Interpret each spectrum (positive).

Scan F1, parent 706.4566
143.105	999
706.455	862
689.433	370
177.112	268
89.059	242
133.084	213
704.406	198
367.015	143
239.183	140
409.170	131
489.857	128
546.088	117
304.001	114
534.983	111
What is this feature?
Ion formula probably C32H68NO15+. A better scan would help confirm this. Some main peaks are unassigned, so the spectrum may be mixed. tR 4.4 min.

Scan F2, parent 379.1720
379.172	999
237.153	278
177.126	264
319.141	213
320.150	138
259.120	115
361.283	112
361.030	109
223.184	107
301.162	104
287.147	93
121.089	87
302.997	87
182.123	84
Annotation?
Ion formula probably C18H28NaO7+. A better scan would help confirm this. tR 4.6 min.

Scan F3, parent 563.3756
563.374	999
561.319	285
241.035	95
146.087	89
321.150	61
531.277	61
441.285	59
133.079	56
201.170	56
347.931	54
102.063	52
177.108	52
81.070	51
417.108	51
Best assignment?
Ion formula probably C27H56NaO10+. Another ion of the same compound would help confirm this. tR 4.7 min.

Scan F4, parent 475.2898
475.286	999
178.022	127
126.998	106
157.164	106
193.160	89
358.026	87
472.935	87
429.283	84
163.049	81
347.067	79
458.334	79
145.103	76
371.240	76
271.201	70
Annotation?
Ion formula probably C28H43O4S+. A better scan would help confirm this. tR 4.7 min.

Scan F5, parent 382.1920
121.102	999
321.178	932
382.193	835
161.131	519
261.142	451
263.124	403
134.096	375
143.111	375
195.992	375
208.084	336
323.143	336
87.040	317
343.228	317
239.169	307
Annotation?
Ion formula probably C22H25FN3O2+. A better scan would help confirm this. tR 4.6 min.

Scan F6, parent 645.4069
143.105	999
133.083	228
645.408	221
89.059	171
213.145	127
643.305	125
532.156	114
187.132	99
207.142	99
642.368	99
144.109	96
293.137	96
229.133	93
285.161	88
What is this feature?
Ion formula probably C30H61O14+. Some main peaks are unassigned, so the spectrum may be mixed. tR 4.4 min.

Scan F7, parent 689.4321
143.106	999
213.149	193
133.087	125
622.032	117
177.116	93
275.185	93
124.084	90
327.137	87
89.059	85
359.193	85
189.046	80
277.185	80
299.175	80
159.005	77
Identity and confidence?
Ion formula probably C32H65O15+. Another ion of the same compound would help confirm this. tR 4.4 min.
Peak formulas, by exact mass: 327.137 C23H19O2+; 275.185 C14H27O5+; 213.149 C12H21O3+; 143.106 C8H15O2+; 89.059 C4H9O2+

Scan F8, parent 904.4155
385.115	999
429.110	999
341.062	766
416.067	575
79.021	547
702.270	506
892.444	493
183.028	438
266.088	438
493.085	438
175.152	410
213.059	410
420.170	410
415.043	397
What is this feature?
Ion formula probably C42H66NO20+. tR 4.5 min.

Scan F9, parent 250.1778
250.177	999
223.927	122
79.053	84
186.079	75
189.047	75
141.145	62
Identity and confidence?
Ion formula probably C13H25NNaO2+. Another ion of the same compound would help confirm this. tR 4.4 min.

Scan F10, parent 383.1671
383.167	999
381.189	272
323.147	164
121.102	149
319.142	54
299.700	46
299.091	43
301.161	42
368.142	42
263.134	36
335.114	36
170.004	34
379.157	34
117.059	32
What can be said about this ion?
Ion formula probably C17H28NaO8+. tR 4.6 min.

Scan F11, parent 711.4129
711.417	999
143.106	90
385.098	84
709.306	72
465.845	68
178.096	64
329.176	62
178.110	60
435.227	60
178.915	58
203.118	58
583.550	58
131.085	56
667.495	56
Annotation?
Ion formula probably C32H64NaO15+. Another ion of the same compound would help confirm this. tR 4.4 min.

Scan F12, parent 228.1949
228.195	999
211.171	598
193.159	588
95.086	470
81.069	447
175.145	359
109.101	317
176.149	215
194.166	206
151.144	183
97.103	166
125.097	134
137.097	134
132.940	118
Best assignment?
Composition C13H26NO2+; not identified further. tR 4.4 min.

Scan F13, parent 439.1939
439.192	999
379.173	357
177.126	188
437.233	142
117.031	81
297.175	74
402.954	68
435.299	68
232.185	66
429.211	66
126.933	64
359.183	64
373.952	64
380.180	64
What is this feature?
Ion formula probably C20H32NaO9+. tR 4.6 min.

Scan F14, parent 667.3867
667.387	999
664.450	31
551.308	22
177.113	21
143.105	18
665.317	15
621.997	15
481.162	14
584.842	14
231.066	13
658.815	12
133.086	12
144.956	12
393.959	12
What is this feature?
Composition C30H60NaO14+; not identified further. Another ion of the same compound would help confirm this. tR 4.4 min.

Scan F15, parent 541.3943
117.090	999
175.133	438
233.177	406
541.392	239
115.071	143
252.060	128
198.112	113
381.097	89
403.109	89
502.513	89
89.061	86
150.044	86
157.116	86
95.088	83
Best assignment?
[M+H]+ of C27H56O10, probably PPG (9), CC(O)COC(C)COC(C)COC(C)COC(C)COC(C)COC(C)COC(C)COC(C)CO. Class: Organooxygen compounds. tR 4.7 min.
Chance of each structure for C27H56O10 [M+H]+: PPG (9), CC(O)COC(C)COC(C)COC(C)COC(C)COC(C)COC(C)COC(C)COC(C)CO 0.83; other 0.17
Peak formulas, by exact mass: 541.392 precursor; 175.133 C9H19O3+; 117.090 C6H13O2+

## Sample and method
Organism or sample type: Homo sapiens
Mass spectrometer: maXis
Study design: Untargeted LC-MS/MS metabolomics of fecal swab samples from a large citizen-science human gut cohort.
Material: feces
Clinical group: unhealthy (not otherwise specified)
Extract: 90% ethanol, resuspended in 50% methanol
Title: AmericanGut3K dataset
